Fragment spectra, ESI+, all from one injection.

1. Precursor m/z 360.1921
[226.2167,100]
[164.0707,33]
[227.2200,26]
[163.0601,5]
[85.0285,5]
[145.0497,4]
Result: Tentative composition C19H26N3O4+. This scan alone may not settle the call. Much of the strong signal is not assigned to this ion. Retention time: 248 s.

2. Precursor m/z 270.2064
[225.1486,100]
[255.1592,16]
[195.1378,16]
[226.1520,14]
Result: Tentative composition C15H28NO3+. Retention time: 243 s.
Annotated peaks: 225.1486 C13H21O3+ (loss of C2H7N); 195.1378 C12H19O2+ (loss of C3H9NO)

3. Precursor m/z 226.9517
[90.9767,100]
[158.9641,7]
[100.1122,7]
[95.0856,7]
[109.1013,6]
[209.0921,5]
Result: Probably not a sample metabolite as such: salt cluster ion, C3H3O6Na4+. Retention time: 265 s.

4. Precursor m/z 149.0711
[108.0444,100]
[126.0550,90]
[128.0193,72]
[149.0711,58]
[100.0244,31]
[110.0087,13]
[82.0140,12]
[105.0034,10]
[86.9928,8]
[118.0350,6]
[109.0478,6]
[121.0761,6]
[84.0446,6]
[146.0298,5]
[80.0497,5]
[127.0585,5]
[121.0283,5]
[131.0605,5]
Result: Ion formula C8H9N2O+; adduct and structure open. Much of the strong signal is not assigned to this ion. Retention time: 252 s.

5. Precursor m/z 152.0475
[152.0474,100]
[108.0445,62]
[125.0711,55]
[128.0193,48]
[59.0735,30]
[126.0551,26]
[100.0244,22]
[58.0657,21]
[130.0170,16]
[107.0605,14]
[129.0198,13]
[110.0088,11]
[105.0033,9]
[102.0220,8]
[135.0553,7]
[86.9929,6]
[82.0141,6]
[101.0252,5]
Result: Tentative composition C6H11KNO+. This ion alone may not settle the call. Much of the strong signal is not assigned to this ion. Retention time: 262 s.

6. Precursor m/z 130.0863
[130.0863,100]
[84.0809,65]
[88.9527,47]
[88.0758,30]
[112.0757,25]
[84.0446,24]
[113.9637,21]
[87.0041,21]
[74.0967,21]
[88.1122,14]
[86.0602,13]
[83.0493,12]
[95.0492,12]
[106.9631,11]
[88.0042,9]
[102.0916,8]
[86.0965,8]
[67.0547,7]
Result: Likely formula C6H11NO2 ([M+H]+, ion C6H12NO2+). Retention time: 247 s.
Annotated peaks: 130.0863 C6H12NO2+ precursor; 112.0757 C6H10NO+ (loss of H2O); 102.0916 C5H12NO+ (loss of CO); 95.0492 C6H7O+ (loss of H2O + NH3); 88.0758 C4H10NO+ (loss of C2H2O); 86.0965 C5H12N+ (loss of CO2); 86.0602 C4H8NO+ (loss of C2H4O); 84.0809 C5H10N+ (loss of CH2O2); 84.0446 C4H6NO+ (loss of C2H6O); 83.0493 C5H7O+ (loss of CH5NO); 74.0967 C4H12N+ (loss of C2O2); 67.0547 C5H7+ (loss of CH5NO2)

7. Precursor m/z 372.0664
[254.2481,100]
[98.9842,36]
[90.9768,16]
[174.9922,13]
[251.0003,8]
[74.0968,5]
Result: Likely inorganic or metal-containing ion. This scan alone may not settle the call. Retention time: 265 s.

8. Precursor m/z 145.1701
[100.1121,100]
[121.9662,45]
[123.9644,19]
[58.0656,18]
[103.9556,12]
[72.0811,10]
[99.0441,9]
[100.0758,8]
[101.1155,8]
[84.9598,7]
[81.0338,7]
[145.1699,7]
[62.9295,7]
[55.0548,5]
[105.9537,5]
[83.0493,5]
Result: Likely formula C8H20N2 ([M+H]+, ion C8H21N2+). Retention time: 249 s.
Annotated peaks: 145.1699 C8H21N2+ precursor; 100.1121 C6H14N+ (loss of C2H7N); 72.0811 C4H10N+ (loss of C4H11N); 58.0656 C3H8N+ (loss of C5H13N); 55.0548 C4H7+ (loss of C4H14N2)
Ranked candidates for C8H20N2 [M+H]+: N,N'-diethylbutane-1,4-diamine, CCNCCCCNCC, p=0.32; not listed, p=0.68

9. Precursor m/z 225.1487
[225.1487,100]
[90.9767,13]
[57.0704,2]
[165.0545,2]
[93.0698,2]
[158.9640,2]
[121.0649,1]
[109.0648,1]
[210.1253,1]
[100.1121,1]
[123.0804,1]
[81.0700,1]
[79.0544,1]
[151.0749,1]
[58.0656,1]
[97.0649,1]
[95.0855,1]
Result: Likely formula C13H20O3 ([M+H]+, ion C13H21O3+). Retention time: 241 s.

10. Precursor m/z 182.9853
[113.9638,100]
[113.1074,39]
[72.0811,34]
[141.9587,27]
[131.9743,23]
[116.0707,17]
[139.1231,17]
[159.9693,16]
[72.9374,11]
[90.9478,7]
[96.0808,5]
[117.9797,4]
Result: Likely inorganic or metal-containing ion. Retention time: 260 s.

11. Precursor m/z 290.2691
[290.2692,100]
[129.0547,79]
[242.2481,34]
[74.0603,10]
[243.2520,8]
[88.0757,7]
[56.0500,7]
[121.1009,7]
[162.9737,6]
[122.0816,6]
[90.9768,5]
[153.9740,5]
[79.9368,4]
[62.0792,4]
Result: Ion formula C16H36NO3+; adduct and structure open. Retention time: 247 s.

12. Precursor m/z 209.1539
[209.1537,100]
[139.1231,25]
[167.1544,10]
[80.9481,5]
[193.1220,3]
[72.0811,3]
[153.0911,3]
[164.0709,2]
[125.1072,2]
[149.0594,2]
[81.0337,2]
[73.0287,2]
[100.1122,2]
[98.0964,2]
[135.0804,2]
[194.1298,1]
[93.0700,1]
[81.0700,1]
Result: Tentative composition C13H21O2+. Retention time: 256 s.

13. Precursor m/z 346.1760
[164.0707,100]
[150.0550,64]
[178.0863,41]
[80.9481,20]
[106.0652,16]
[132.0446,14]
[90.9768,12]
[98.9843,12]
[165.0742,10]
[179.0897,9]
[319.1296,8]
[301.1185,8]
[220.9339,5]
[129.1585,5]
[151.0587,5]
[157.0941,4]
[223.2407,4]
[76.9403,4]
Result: [M+NH4]+ of C18H20N2O4, probably CCOC(=O)Nc1ccc(Cc2ccc(NC(=O)OC)cc2)cc1. Retention time: 265 s.
Annotated peaks: 301.1185 C16H17N2O4+ (loss of C2H7N); 178.0863 C10H12NO2+ (loss of C8H12N2O2); 164.0707 C9H10NO2+ (loss of C9H14N2O2); 150.0550 C8H8NO2+ (loss of C10H16N2O2); 132.0446 C8H6NO+; 106.0652 C7H8N+
Ranked candidates for C18H20N2O4 [M+NH4]+: CCOC(=O)Nc1ccc(Cc2ccc(NC(=O)OC)cc2)cc1, p=0.74; not listed, p=0.26

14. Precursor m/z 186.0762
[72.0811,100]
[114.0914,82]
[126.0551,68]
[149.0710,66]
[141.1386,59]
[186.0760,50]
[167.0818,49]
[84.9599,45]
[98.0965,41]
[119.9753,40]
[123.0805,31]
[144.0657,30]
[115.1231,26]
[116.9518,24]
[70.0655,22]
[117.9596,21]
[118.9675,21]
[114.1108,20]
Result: Tentative composition C8H12NO4+. Retention time: 258 s.

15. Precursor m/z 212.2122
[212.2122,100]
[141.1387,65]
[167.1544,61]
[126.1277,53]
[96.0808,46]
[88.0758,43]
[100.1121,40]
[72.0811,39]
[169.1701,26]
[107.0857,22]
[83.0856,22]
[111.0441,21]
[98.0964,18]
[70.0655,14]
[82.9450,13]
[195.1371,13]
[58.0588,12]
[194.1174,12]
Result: Tentative composition C12H26N3+. This ion alone may not settle the call. Retention time: 241 s.
Annotated peaks: 212.2122 C12H26N3+ precursor; 169.1701 C10H21N2+ (loss of C2H5N); 167.1544 C10H19N2+ (loss of C2H7N); 141.1387 C8H17N2+ (loss of C4H9N); 126.1277 C8H16N+ (loss of C4H10N2); 107.0857 C8H11+ (loss of C4H15N3); 100.1121 C6H14N+ (loss of C6H12N2); 98.0964 C6H12N+ (loss of C6H14N2); 96.0808 C6H10N+ (loss of C6H16N2); 83.0856 C6H11+ (loss of C6H15N3); 72.0811 C4H10N+ (loss of C8H16N2); 70.0655 C4H8N+ (loss of C8H18N2)

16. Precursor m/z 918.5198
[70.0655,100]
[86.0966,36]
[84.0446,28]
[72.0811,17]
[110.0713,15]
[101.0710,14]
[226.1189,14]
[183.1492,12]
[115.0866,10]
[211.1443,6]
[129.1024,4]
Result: Low-mass fragments fit 115.0866 C5H11N2O+, 110.0713 C5H8N3+, 101.0710 C4H9N2O+, 86.0966 C5H12N+, 84.0446 C4H6NO+, 72.0811 C4H10N+, 70.0655 C4H8N+. Formula: undetermined. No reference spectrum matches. Retention time: 261 s.

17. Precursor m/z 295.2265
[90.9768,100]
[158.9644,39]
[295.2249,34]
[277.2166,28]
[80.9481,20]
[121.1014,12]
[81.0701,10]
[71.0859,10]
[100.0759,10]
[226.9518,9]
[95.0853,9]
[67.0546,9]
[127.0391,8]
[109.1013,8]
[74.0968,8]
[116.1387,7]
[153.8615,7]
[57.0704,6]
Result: Likely formula C18H30O3 ([M+H]+, ion C18H31O3+). Much of the strong signal is not assigned to this ion. Retention time: 255 s.

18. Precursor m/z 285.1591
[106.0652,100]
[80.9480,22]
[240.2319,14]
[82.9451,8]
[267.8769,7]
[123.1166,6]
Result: Low-mass fragments fit 123.1166 C9H15+, 106.0652 C7H8N+. Candidate ion formulas, none certain: C17H21N2O2+ 0.14. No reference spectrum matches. Retention time: 245 s.

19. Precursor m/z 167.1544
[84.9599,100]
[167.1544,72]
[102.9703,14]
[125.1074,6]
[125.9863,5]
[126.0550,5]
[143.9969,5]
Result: Tentative composition C10H19N2+. This ion alone may not settle the call. Much of the strong signal is not assigned to this ion. Retention time: 244 s.

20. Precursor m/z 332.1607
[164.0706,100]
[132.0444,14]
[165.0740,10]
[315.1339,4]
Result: [M+NH4]+ of C17H18N2O4, probably COC(=O)Nc1ccc(Cc2ccc(NC(=O)OC)cc2)cc1. Retention time: 249 s.
Annotated peaks: 315.1339 C17H19N2O4+ (loss of NH3); 164.0706 C9H10NO2+ (loss of C8H12N2O2); 132.0444 C8H6NO+
Ranked candidates for C17H18N2O4 [M+NH4]+: COC(=O)Nc1ccc(Cc2ccc(NC(=O)OC)cc2)cc1, p=0.80; not listed, p=0.20

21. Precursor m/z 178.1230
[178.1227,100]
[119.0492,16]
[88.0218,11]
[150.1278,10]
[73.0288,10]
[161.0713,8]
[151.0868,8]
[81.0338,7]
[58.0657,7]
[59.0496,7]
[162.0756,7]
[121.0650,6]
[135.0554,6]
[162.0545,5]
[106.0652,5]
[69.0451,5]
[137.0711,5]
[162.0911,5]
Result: Likely formula C11H15NO ([M+H]+, ion C11H16NO+). Retention time: 244 s.

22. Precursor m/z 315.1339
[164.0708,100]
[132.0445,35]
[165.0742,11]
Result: [M+H]+ of C17H18N2O4, probably COC(=O)Nc1ccc(Cc2ccc(NC(=O)OC)cc2)cc1. Retention time: 249 s.
Annotated peaks: 164.0708 C9H10NO2+ (loss of C8H9NO2); 132.0445 C8H6NO+ (loss of C9H13NO3)
Ranked candidates for C17H18N2O4 [M+H]+: COC(=O)Nc1ccc(Cc2ccc(NC(=O)OC)cc2)cc1, p=0.74; not listed, p=0.26

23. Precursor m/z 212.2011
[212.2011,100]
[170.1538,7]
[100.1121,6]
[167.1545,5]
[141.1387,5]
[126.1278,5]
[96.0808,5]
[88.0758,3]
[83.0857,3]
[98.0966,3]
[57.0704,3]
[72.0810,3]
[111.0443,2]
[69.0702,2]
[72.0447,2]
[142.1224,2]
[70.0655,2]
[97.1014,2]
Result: [M+H]+ of C13H25NO, probably N-Ethyl-4-menthane-3-carboxamide, CCNC(=O)C1CC(C)CCC1C(C)C. Retention time: 260 s.
Annotated peaks: 212.2011 C13H26NO+ precursor; 170.1538 C10H20NO+ (loss of C3H6); 142.1224 C8H16NO+ (loss of C5H10); 126.1278 C8H16N+ (loss of C5H10O); 100.1121 C6H14N+ (loss of C7H12O); 98.0966 C6H12N+ (loss of C7H14O); 97.1014 C7H13+ (loss of C6H13NO); 96.0808 C6H10N+ (loss of C7H16O); 88.0758 C4H10NO+ (loss of C9H16); 83.0857 C6H11+ (loss of C7H15NO); 72.0810 C4H10N+ (loss of C9H16O); 72.0447 C3H6NO+ (loss of C10H20); 70.0655 C4H8N+ (loss of C9H18O); 69.0702 C5H9+ (loss of C8H17NO); 57.0704 C4H9+ (loss of C9H17NO)
Ranked candidates for C13H25NO [M+H]+: N-Ethyl-4-menthane-3-carboxamide, CCNC(=O)C1CC(C)CCC1C(C)C, p=0.73; N,N,5-trimethyl-2-propan-2-ylcyclohexane-1-carboxamide, CC1CCC(C(C)C)C(C(=O)N(C)C)C1, p=0.04; not listed, p=0.23

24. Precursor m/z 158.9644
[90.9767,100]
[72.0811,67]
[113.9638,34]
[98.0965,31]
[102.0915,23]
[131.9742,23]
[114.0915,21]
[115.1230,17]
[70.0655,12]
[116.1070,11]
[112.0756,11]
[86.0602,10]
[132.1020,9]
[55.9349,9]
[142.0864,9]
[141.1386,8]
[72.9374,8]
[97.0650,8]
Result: Likely inorganic or metal-containing ion. This scan alone may not settle the call. Retention time: 250 s.

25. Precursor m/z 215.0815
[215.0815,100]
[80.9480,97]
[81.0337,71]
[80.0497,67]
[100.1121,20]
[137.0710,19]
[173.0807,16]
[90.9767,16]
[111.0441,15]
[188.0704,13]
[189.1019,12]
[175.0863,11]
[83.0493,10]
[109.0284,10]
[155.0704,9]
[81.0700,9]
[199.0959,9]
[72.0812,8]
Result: Ion formula C12H11N2O2+; adduct and structure open. This scan alone may not settle the call. Retention time: 255 s.

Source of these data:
Sample origin: Homo sapiens
Acquired on: Q Exactive
Material: human milk
MassIVE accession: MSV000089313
